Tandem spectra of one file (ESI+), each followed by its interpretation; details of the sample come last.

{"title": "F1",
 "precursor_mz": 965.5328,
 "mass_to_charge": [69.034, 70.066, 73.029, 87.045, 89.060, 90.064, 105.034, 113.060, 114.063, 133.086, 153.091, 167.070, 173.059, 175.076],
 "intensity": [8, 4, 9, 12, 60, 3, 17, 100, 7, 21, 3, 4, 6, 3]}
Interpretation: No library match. No formula scored well. By mass alone: 89.060 C4H9O2+, 87.045 C4H7O2+, 73.029 C3H5O2+. Possible markers: 89.060 (polyethylene glycol unit). Observed at 16.6 min.

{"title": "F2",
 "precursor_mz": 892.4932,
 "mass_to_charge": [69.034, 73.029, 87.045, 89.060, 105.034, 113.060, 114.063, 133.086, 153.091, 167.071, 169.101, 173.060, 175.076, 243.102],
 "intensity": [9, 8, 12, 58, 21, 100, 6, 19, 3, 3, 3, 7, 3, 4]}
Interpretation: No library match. No formula scored well. By mass alone: 89.060 C4H9O2+, 87.045 C4H7O2+, 73.029 C3H5O2+. Possible markers: 89.060 (polyethylene glycol unit). Observed at 16.6 min.

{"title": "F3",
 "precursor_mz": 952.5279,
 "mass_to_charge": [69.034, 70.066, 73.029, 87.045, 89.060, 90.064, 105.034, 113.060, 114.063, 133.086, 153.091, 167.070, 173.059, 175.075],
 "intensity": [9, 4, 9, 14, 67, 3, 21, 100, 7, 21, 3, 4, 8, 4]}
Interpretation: Best ion formula, uncertain: C49H78NO17+. Observed at 16.7 min.

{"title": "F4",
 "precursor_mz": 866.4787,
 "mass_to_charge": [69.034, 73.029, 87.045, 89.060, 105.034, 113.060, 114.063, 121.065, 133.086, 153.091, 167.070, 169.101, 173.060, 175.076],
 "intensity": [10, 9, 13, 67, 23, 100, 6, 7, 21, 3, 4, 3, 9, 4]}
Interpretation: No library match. No formula scored well. By mass alone: 89.060 C4H9O2+, 87.045 C4H7O2+, 73.029 C3H5O2+. Possible markers: 89.060 (polyethylene glycol unit). Observed at 16.7 min.

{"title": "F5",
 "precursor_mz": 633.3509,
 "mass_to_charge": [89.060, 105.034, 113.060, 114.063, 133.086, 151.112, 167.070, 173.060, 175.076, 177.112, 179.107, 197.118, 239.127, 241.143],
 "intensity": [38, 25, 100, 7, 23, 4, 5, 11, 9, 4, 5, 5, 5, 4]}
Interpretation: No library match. Candidate ion formulas, none certain: C31H53O13+, score 0.24. By mass alone: 89.060 C4H9O2+. Possible markers: 89.060 (polyethylene glycol unit). Observed at 16.7 min.

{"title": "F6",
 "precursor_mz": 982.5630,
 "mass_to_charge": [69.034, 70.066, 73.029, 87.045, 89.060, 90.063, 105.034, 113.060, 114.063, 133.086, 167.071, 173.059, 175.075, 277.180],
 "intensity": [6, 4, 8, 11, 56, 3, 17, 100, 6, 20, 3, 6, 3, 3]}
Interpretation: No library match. No formula scored well. By mass alone: 89.060 C4H9O2+, 87.045 C4H7O2+, 73.029 C3H5O2+. Possible markers: 89.060 (polyethylene glycol unit). Observed at 16.7 min.

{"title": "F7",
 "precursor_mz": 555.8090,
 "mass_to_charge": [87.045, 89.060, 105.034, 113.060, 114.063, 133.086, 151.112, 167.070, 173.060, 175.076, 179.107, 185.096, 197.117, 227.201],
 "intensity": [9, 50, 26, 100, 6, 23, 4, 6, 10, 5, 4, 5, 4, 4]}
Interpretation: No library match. No formula scored well. By mass alone: 89.060 C4H9O2+, 87.045 C4H7O2+. Possible markers: 89.060 (polyethylene glycol unit). Observed at 16.7 min.

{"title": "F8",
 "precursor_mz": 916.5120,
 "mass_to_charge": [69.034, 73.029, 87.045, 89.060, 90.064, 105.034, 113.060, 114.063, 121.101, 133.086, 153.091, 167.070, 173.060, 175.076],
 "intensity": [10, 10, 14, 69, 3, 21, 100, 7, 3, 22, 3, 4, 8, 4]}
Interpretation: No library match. No formula scored well. By mass alone: 89.060 C4H9O2+, 87.045 C4H7O2+, 73.029 C3H5O2+. Possible markers: 89.060 (polyethylene glycol unit). Observed at 16.7 min.

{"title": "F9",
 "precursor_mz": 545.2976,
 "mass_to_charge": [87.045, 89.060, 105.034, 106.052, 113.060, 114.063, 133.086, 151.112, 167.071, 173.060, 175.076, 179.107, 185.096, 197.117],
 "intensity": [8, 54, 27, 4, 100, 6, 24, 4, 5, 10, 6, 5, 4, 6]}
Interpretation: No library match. Candidate ion formulas, none certain: C27H45O11+, score 0.29. By mass alone: 89.060 C4H9O2+, 87.045 C4H7O2+. Possible markers: 89.060 (polyethylene glycol unit). Observed at 16.7 min.

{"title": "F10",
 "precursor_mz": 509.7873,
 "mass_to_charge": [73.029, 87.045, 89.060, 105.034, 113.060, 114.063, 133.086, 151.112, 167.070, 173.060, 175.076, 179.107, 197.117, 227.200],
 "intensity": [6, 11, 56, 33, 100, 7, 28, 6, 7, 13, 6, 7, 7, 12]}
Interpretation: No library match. No formula scored well. By mass alone: 89.060 C4H9O2+, 87.045 C4H7O2+, 73.029 C3H5O2+. Possible markers: 89.060 (polyethylene glycol unit). Observed at 16.7 min.

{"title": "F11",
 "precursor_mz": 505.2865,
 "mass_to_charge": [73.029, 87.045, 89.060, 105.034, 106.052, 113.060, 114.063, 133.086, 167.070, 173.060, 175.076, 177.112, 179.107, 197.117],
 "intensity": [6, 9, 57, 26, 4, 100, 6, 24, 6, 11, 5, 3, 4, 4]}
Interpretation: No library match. No formula scored well. By mass alone: 89.060 C4H9O2+, 87.045 C4H7O2+, 73.029 C3H5O2+. Possible markers: 89.060 (polyethylene glycol unit). Observed at 16.7 min.

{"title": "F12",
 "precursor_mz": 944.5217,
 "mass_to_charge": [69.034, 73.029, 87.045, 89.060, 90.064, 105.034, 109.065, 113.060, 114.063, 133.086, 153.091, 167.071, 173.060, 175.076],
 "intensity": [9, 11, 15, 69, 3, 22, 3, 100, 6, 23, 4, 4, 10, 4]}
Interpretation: Peaks explained: 113.060 C6H9O2+, 89.060 C4H9O2+. Best ion formula, uncertain: C47H78NO18+. Observed at 16.7 min.

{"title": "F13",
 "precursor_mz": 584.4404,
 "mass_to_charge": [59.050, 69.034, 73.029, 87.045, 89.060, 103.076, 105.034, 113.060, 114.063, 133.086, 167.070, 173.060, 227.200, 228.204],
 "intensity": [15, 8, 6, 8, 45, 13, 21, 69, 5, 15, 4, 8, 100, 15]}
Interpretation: Main product ions: 227.200 C14H27O2+, 113.060 C6H9O2+, 105.034 C7H5O+, 103.076 C5H11O2+, 89.060 C4H9O2+, 59.050 C3H7O+. [M+NH4]+ of C29H58O10; a weak lead is CCCCCCCCCCCC(=O)OCCOCCOCCOCCOCCOCCOCCOCCOC or something close to it. Observed at 16.7 min.
Candidates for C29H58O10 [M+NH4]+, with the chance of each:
  CCCCCCCCCCCC(=O)OCCOCCOCCOCCOCCOCCOCCOCCOC 0.41
  not listed 0.59

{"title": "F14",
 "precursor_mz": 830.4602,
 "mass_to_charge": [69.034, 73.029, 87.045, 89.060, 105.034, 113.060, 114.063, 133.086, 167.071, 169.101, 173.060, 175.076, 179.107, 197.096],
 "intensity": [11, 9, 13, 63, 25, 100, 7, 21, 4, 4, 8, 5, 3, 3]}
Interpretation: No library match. No formula scored well. By mass alone: 89.060 C4H9O2+, 87.045 C4H7O2+, 73.029 C3H5O2+. Possible markers: 89.060 (polyethylene glycol unit). Observed at 16.7 min.

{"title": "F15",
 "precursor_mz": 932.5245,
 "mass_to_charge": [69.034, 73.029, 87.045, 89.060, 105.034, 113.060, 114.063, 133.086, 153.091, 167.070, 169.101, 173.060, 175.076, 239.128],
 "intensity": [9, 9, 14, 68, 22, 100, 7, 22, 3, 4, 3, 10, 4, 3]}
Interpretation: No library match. No formula scored well. By mass alone: 89.060 C4H9O2+, 87.045 C4H7O2+, 73.029 C3H5O2+. Possible markers: 89.060 (polyethylene glycol unit). Observed at 16.7 min.

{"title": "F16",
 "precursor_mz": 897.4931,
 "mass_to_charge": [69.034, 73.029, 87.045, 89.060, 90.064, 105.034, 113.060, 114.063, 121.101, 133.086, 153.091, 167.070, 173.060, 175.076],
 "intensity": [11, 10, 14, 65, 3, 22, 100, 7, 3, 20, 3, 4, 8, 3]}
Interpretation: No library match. No formula scored well. By mass alone: 89.060 C4H9O2+, 87.045 C4H7O2+, 73.029 C3H5O2+. Possible markers: 89.060 (polyethylene glycol unit). Observed at 16.7 min.

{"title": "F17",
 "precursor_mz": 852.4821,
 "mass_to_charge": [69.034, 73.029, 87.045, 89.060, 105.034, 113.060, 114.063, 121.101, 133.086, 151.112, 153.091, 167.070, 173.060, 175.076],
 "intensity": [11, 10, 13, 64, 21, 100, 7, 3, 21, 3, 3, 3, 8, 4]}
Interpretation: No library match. No formula scored well. By mass alone: 89.060 C4H9O2+, 87.045 C4H7O2+, 73.029 C3H5O2+. Possible markers: 89.060 (polyethylene glycol unit). Observed at 16.8 min.

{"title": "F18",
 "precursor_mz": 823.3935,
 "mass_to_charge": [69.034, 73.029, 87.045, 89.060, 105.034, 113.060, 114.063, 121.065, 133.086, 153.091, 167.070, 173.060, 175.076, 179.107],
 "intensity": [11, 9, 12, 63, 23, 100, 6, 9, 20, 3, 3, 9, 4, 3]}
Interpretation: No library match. No formula scored well. By mass alone: 89.060 C4H9O2+, 87.045 C4H7O2+, 73.029 C3H5O2+. Possible markers: 89.060 (polyethylene glycol unit). Observed at 16.8 min.

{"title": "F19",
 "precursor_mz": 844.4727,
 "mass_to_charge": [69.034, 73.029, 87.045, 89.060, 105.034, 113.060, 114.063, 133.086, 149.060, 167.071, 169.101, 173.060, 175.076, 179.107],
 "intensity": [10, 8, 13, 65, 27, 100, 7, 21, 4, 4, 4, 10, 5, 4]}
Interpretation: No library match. No formula scored well. By mass alone: 89.060 C4H9O2+, 87.045 C4H7O2+, 73.029 C3H5O2+. Possible markers: 89.060 (polyethylene glycol unit). Observed at 16.8 min.

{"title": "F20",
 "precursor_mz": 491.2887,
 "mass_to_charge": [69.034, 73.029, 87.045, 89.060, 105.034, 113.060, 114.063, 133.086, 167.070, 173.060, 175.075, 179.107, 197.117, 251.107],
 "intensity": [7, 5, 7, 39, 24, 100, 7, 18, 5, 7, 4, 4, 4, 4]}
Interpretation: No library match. No formula scored well. By mass alone: 89.060 C4H9O2+, 87.045 C4H7O2+. Possible markers: 89.060 (polyethylene glycol unit). Observed at 16.8 min.

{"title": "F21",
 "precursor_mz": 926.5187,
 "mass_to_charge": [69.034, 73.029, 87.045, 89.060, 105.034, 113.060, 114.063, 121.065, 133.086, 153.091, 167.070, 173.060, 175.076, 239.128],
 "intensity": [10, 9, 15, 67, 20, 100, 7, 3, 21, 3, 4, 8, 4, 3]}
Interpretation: Best ion formula, uncertain: C47H76NO17+. Observed at 16.8 min.

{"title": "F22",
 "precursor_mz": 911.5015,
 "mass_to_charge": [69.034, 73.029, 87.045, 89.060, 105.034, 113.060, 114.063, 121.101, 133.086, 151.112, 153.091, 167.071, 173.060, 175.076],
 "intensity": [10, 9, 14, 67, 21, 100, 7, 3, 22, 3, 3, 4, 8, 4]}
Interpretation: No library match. No formula scored well. By mass alone: 89.060 C4H9O2+, 87.045 C4H7O2+, 73.029 C3H5O2+. Possible markers: 89.060 (polyethylene glycol unit). Observed at 16.8 min.

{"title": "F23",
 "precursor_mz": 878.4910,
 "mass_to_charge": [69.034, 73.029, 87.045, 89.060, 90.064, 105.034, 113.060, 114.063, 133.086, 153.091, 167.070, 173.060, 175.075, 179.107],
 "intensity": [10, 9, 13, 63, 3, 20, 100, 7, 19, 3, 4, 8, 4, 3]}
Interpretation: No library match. No formula scored well. By mass alone: 89.060 C4H9O2+, 87.045 C4H7O2+, 73.029 C3H5O2+. Possible markers: 89.060 (polyethylene glycol unit). Observed at 16.8 min.

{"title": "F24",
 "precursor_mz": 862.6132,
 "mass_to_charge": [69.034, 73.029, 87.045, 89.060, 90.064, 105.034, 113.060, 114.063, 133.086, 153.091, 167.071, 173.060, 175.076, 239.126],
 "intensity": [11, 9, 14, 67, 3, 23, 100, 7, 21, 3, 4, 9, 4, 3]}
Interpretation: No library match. No formula scored well. By mass alone: 89.060 C4H9O2+, 87.045 C4H7O2+, 73.029 C3H5O2+. Possible markers: 89.060 (polyethylene glycol unit). Observed at 16.8 min.

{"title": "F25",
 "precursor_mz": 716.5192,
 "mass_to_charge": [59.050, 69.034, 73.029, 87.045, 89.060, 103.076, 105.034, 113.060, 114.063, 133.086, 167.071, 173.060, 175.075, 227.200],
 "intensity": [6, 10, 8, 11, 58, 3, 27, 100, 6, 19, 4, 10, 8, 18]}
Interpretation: Assigned ions: 227.200 C14H27O2+, 113.060 C6H9O2+, 105.034 C7H5O+, 89.060 C4H9O2+, 87.045 C4H7O2+, 69.034 C4H5O+. Best ion formula, uncertain: C35H74NO13+. Observed at 16.8 min.
Candidates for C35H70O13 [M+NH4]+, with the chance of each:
  CCCCCCCCCCCC(=O)OCCOCCOCCOCCOCCOCCOCCOCCOCCOCCOCCOC 0.37
  not listed 0.63

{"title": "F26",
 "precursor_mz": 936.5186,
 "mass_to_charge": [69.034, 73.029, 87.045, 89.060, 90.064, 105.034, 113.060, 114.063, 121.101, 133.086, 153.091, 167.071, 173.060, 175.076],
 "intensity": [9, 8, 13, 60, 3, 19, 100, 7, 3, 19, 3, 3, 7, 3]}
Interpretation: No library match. No formula scored well. By mass alone: 89.060 C4H9O2+, 87.045 C4H7O2+, 73.029 C3H5O2+. Possible markers: 89.060 (polyethylene glycol unit). Observed at 16.8 min.

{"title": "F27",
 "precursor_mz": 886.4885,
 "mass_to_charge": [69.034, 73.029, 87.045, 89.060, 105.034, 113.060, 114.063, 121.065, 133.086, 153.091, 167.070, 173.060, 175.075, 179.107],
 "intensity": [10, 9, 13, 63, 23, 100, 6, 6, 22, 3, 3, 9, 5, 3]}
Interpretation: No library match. No formula scored well. By mass alone: 89.060 C4H9O2+, 87.045 C4H7O2+, 73.029 C3H5O2+. Possible markers: 89.060 (polyethylene glycol unit). Observed at 16.8 min.

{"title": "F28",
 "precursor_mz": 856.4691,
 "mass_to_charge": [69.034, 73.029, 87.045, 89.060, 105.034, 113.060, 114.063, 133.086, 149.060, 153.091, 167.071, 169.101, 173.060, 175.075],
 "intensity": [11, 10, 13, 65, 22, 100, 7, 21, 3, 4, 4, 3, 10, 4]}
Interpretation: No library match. No formula scored well. By mass alone: 89.060 C4H9O2+, 87.045 C4H7O2+, 73.029 C3H5O2+. Possible markers: 89.060 (polyethylene glycol unit). Observed at 16.8 min.

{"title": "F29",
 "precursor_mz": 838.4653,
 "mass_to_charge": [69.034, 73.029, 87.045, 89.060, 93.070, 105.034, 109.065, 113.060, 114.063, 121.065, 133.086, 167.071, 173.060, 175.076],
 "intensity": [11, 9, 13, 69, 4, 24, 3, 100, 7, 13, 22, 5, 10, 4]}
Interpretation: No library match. No formula scored well. By mass alone: 89.060 C4H9O2+, 87.045 C4H7O2+, 73.029 C3H5O2+. Possible markers: 89.060 (polyethylene glycol unit). Observed at 16.8 min.

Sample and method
Sample origin: Theonella swinhoei
Instrument: Q Exactive
Strain: yellow chemotype
Project: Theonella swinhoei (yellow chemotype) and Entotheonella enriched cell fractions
